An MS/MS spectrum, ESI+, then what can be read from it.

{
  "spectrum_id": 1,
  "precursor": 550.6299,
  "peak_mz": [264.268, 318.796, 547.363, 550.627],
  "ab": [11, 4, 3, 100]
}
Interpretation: Tentative composition C38H80N+. It comes off at 694 s.

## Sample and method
Organism or sample type: Acinonyx jubatus
Instrument: maXis
Preparation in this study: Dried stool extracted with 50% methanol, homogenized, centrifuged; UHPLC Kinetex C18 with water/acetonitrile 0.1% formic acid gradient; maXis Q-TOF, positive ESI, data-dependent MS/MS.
Run details: material: feces; health: healthy
Study: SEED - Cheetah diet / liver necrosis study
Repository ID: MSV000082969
